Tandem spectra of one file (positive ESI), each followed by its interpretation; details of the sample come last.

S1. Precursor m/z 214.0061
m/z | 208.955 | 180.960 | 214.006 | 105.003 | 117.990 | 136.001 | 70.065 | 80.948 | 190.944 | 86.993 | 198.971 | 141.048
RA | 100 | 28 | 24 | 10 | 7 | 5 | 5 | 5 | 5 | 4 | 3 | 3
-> Reads as inorganic or metal-containing ion. Estimated probability 0.80. Eluted at 0.3 min.

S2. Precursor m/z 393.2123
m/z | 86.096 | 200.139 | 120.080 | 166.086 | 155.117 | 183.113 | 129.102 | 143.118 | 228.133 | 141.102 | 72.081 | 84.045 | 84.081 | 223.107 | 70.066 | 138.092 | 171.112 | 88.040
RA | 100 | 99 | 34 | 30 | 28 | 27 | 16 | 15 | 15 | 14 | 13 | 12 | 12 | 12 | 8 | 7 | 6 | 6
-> [M+H]+ of C19H28N4O5; a weak lead is Asn-Ile-Phe, CCC(C)C(NC(=O)C(N)CC(N)=O)C(=O)NC(Cc1ccccc1)C(=O)O or something close to it. Class: Polypeptides. Estimated probability 0.52. Eluted at 3.0 min.
Structure candidates for C19H28N4O5 [M+H]+, most likely first: Asn-Ile-Phe, CCC(C)C(NC(=O)C(N)CC(N)=O)C(=O)NC(Cc1ccccc1)C(=O)O 10%; Asn-Leu-Phe, CC(C)CC(NC(=O)C(N)CC(N)=O)C(=O)NC(Cc1ccccc1)C(=O)O 8%; none of these 82%
Peak formulas, by exact mass: 70.066 = C4H8N+; 72.081 = C4H10N+; 84.045 = C4H6NO+; 84.081 = C5H10N+; 86.096 = C5H12N+; 88.040 = C3H6NO2+; 120.080 = C8H10N+; 129.102 = C6H13N2O+; 138.092 = C8H12NO+; 141.102 = C7H13N2O+; 143.118 = C7H15N2O+; 155.117 = C8H15N2O+; 166.086 = C9H12NO2+; 171.112 = C8H15N2O2+; 183.113 = C9H15N2O2+; 200.139 = C9H18N3O2+; 223.107 = C11H15N2O3+; 228.133 = C10H18N3O3+

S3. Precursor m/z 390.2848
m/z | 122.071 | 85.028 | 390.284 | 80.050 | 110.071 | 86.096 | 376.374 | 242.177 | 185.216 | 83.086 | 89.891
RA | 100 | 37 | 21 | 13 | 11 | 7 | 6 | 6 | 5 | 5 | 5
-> By mass alone: 122.071 C6H8N3+, 110.071 C5H8N3+, 86.096 C5H12N+, 85.028 C4H5O2+, 83.086 C6H11+, 80.050 C5H6N+. No formula scored well. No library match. Eluted at 3.4 min.

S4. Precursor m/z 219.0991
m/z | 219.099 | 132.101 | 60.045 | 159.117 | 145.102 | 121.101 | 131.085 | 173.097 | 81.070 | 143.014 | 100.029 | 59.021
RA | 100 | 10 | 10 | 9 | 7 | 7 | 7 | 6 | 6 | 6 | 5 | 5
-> Composition C11H16NaO3+; not identified further. This ion alone may not settle the call. Eluted at 3.7 min.

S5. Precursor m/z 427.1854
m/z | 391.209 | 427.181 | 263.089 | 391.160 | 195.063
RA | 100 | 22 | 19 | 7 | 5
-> Best ion formula, uncertain: C20H33ClNaO6+. This ion alone may not settle the call. Estimated probability 0.55. Eluted at 4.4 min.
Peak formulas, by exact mass: 195.063 = C8H12NaO4+; 263.089 = C12H16NaO5+; 391.209 = C20H32NaO6+ (HCl lost); 427.181 = C20H33ClNaO6+ (precursor)

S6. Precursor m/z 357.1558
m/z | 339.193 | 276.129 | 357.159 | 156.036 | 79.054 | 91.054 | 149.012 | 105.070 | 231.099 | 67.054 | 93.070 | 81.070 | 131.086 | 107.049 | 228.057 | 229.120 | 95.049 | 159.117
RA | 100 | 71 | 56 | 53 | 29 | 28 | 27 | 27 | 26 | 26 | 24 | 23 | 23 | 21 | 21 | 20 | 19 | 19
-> By mass alone: 159.117 C12H15+, 131.086 C10H11+, 107.049 C7H7O+, 105.070 C8H9+, 95.049 C6H7O+, 93.070 C7H9+, 91.054 C7H7+, 81.070 C6H9+, 79.054 C6H7+, 67.054 C5H7+. Possible markers: 91.054 (benzyl or tropylium). No formula scored well. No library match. Eluted at 5.4 min.

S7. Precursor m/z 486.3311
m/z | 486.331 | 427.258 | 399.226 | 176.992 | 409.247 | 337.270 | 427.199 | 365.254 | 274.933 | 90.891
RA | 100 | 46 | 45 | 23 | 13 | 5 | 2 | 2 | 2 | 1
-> Best ion formula, uncertain: C24H50NNaO5P+. This ion alone may not settle the call. Estimated probability 0.87. Eluted at 6.1 min.
Peak formulas, by exact mass: 176.992 = C3H7NaO5P+; 399.226 = C19H37NaO5P+ (C5H13N lost); 427.258 = C21H41NaO5P+ (C3H9N lost); 486.331 = C24H50NNaO5P+ (precursor)

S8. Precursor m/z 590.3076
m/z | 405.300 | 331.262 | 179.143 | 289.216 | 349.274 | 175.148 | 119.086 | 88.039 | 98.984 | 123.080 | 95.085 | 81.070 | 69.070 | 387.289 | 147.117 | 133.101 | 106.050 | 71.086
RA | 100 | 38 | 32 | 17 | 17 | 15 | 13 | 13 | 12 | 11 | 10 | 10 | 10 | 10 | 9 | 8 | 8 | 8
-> C28H49NO10P+; most likely C28H48NO10P as [M+H]+. No structure assigned. Estimated probability 0.71. Eluted at 6.3 min.
Structure candidates for C28H48NO10P [M+H]+, most likely first: CCCCCc1oc(C=CCCCCCCCCC(=O)OCC(O)COP(=O)(O)OCC(N)C(=O)O)c(C)c1C (in silico) 6%; CCCCCc1oc(C=CCCCCCCCCC(=O)OC(CO)COP(=O)(O)OCC(N)C(=O)O)c(C)c1C (in silico) 5%; none of these 89%
Peak formulas, by exact mass: 69.070 = C5H9+; 71.086 = C5H11+; 81.070 = C6H9+; 88.039 = C3H6NO2+; 95.085 = C7H11+; 98.984 = H4O4P+; 106.050 = C3H8NO3+; 119.086 = C9H11+; 123.080 = C8H11O+; 133.101 = C10H13+; 147.117 = C11H15+; 175.148 = C13H19+; 179.143 = C12H19O+; 289.216 = C19H29O2+; 331.262 = C22H35O2+; 349.274 = C22H37O3+; 387.289 = C25H39O3+; 405.300 = C25H41O4+

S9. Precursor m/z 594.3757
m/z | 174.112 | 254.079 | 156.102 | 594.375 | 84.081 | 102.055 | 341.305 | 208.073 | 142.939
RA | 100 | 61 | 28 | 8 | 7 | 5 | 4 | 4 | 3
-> Tentative formulas, best first: C29H57NO9P+ (85% of fragment height); C34H53NNaO6+ (85% of fragment height). If right, neutral C29H56NO9P, [M+H]+. Assuming C29H57NO9P+: assigned ions: 341.305 C21H41O3+, 254.079 C8H17NO6P+, 208.073 C7H15NO4P+, 174.112 C8H16NO3+, 156.102 C8H14NO2+, 102.055 C4H8NO2+, 84.081 C5H10N+. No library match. Eluted at 6.9 min.

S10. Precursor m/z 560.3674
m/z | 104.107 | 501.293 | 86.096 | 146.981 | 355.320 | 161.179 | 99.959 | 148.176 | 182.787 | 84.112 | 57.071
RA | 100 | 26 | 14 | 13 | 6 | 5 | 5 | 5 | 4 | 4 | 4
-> Probably LPC 19:0, C27H56NO7P, as [M+Na]+. Estimated probability 0.89. Eluted at 7.3 min.
Peak formulas, by exact mass: 86.096 = C5H12N+; 104.107 = C5H14NO+; 146.981 = C2H5NaO4P+; 355.320 = C22H43O3+

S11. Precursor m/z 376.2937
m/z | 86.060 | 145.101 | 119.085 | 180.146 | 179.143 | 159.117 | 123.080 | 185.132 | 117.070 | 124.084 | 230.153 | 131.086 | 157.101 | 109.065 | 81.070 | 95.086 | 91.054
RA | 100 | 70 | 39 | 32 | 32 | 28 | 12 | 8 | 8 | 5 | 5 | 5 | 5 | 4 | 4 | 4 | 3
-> By mass alone: 159.117 C12H15+, 145.101 C11H13+, 131.086 C10H11+, 123.080 C8H11O+, 119.085 C9H11+, 117.070 C9H9+, 86.060 C4H8NO+. No formula scored well. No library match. Eluted at 7.4 min.

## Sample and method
Source given for the study: environmental samples
Mass spectrometer: Q Exactive
Method: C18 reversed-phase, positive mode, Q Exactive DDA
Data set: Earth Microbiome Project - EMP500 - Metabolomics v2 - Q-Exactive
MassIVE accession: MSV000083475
